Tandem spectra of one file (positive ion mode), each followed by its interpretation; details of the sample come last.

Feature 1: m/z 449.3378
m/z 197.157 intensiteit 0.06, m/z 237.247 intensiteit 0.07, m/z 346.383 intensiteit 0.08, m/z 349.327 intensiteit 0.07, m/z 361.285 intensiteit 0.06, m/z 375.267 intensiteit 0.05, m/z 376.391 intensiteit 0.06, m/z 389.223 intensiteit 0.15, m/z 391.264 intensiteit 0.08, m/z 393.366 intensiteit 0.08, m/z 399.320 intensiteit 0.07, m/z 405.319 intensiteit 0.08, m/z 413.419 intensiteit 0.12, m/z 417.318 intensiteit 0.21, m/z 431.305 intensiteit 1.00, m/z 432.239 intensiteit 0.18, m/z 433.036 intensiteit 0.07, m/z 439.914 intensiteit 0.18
Best ion formula, uncertain: C26H45N2O4+. This scan alone may not settle the call. RT 11.8 min.

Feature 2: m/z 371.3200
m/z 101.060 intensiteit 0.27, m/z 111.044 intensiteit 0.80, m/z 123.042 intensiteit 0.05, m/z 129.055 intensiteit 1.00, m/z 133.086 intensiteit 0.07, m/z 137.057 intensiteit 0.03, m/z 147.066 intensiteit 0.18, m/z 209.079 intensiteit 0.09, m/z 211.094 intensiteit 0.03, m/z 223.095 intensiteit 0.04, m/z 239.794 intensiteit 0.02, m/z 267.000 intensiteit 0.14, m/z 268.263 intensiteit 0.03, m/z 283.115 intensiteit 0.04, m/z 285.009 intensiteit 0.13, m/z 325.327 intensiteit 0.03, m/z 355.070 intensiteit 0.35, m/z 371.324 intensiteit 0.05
Reads as siloxane background ion. This scan alone may not settle the call. RT 11.8 min.

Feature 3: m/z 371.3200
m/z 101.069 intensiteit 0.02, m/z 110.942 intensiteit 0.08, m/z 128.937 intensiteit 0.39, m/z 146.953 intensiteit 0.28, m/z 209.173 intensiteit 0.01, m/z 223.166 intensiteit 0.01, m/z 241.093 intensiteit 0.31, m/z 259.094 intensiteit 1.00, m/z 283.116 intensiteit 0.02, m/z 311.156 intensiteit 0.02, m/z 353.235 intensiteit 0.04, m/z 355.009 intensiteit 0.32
Reads as siloxane background ion. This scan alone may not settle the call. RT 11.8 min.

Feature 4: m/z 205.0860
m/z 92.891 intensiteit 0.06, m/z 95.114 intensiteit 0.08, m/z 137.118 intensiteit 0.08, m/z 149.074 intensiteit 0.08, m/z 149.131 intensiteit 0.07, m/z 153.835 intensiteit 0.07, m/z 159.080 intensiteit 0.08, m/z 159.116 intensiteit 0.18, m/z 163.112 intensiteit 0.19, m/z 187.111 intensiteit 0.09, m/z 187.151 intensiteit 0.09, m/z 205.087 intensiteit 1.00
Best ion formula, uncertain: C12H13O3+. This scan alone may not settle the call. RT 11.8 min.

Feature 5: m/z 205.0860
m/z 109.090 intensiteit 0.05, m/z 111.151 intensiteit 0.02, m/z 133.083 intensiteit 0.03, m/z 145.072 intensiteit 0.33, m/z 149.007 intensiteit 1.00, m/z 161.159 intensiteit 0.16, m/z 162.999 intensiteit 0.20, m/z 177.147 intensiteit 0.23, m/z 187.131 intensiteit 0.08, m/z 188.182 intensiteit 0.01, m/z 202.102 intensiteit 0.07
Best ion formula, uncertain: C12H13O3+. This scan alone may not settle the call. Much of the strong signal is not assigned to this ion. RT 11.9 min.

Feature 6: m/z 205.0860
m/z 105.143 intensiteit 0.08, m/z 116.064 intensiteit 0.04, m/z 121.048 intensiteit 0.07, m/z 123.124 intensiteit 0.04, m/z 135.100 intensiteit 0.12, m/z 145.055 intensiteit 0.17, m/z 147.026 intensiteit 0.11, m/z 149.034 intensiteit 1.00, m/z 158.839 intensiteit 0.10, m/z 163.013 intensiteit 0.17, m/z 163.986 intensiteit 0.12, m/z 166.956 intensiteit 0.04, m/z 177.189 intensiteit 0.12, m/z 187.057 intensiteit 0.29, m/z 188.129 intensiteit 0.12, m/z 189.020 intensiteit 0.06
Best ion formula, uncertain: C12H13O3+. This scan alone may not settle the call. Much of the strong signal is not assigned to this ion. RT 12.0 min.

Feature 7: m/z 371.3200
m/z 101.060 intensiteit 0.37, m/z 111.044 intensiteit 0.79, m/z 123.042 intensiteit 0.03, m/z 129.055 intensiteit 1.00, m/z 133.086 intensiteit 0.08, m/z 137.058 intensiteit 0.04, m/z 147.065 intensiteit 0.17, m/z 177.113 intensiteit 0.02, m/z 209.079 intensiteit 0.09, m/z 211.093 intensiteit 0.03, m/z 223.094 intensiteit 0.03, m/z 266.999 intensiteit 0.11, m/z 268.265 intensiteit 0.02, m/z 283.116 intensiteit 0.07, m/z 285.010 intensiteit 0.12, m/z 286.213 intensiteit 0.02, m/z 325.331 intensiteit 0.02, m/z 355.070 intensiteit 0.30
Reads as siloxane background ion. This scan alone may not settle the call. RT 12.0 min.

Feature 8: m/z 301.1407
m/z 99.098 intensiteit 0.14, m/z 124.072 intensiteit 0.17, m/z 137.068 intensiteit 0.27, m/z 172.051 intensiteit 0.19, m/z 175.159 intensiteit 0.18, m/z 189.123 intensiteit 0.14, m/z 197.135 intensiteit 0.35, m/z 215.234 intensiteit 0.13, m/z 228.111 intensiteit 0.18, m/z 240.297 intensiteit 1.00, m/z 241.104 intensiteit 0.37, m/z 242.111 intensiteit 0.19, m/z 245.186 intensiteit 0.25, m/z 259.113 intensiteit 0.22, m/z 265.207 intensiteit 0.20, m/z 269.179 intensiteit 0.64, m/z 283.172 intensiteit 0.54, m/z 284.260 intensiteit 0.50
The ion is C16H22NaO4+. This scan alone may not settle the call. Much of the strong signal is not assigned to this ion. RT 12.1 min.

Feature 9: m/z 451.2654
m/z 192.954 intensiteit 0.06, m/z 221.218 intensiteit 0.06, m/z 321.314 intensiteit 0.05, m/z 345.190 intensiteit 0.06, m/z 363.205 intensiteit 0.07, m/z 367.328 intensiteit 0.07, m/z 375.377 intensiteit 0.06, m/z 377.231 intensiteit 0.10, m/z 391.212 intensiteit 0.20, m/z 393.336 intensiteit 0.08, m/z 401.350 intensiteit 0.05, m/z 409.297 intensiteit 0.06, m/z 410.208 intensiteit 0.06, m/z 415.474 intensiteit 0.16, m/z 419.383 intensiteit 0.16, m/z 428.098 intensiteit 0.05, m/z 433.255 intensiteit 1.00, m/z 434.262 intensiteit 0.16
Formula candidates: C20H39N2O9+ (score 0.35, explains 30%). Losses from the precursor: H2O to 433.255. RT 12.2 min.

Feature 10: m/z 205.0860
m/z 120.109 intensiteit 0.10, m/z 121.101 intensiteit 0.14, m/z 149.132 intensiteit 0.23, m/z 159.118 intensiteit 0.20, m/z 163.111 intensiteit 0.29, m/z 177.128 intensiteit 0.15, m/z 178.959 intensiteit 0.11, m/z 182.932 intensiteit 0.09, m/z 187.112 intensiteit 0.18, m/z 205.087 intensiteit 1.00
Best ion formula, uncertain: C12H13O3+. This scan alone may not settle the call. RT 12.2 min.

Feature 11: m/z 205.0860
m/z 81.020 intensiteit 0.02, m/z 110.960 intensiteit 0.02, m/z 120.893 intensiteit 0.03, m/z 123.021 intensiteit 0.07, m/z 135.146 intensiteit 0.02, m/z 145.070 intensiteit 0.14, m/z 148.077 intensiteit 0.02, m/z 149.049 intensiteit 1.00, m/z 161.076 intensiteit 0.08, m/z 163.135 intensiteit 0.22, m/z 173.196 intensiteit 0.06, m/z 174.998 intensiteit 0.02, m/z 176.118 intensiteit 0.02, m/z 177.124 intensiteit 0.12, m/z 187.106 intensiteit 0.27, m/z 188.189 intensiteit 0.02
Best ion formula, uncertain: C12H13O3+. This scan alone may not settle the call. Much of the strong signal is not assigned to this ion. RT 12.2 min.

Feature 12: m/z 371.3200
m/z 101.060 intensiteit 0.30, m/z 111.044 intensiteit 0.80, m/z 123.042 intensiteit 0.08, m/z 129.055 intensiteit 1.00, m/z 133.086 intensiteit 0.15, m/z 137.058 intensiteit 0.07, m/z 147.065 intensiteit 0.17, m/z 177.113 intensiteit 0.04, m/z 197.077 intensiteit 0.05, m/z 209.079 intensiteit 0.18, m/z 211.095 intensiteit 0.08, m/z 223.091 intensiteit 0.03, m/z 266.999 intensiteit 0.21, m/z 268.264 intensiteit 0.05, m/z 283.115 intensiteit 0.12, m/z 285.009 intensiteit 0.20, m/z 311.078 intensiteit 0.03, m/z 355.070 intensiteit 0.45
Reads as siloxane background ion. This scan alone may not settle the call. RT 12.2 min.

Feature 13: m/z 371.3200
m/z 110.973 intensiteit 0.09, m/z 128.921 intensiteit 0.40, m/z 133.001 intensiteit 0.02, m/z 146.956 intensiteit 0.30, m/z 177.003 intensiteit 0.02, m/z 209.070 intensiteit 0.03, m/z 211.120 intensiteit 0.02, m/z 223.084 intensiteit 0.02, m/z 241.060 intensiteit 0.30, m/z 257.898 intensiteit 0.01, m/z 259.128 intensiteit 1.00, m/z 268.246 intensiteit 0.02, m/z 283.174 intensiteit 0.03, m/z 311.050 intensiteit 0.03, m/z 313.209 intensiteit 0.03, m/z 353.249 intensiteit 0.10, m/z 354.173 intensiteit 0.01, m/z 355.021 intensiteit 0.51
Reads as siloxane background ion. This scan alone may not settle the call. RT 12.2 min.

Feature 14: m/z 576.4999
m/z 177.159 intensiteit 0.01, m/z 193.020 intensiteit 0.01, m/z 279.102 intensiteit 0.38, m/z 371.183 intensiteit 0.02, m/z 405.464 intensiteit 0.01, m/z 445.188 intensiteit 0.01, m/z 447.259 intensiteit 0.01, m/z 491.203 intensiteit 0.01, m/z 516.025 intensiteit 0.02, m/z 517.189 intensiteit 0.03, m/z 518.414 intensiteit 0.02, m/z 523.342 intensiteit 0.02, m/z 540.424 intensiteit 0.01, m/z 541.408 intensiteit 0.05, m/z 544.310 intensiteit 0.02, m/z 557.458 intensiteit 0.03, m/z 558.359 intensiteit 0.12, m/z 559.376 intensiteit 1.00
Best ion formula, uncertain: C36H66NO4+. This scan alone may not settle the call. Much of the strong signal is not assigned to this ion. RT 12.3 min.

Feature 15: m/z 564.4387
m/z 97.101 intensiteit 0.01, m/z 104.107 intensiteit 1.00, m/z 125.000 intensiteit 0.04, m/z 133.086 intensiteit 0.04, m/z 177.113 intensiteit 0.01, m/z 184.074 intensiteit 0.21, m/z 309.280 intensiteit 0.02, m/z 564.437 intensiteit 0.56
Fragments: 184.074 C5H15NO4P+, 104.107 C5H14NO+. C30H63NO6P+; most likely C30H62NO6P as [M+H]+. No structure assigned. Likely class: Glycerophospholipids. RT 12.3 min.

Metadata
Sample origin: Homo sapiens
MS platform: LTQ Velos ETD
Study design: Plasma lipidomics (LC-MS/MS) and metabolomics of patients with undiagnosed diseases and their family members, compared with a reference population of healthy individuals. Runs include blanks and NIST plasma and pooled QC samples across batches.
Run details: material: blood plasma; method: LC-MS/MS lipidomics, positive mode; clinical group: undiagnosed disease network participant (proband or relative)
Study: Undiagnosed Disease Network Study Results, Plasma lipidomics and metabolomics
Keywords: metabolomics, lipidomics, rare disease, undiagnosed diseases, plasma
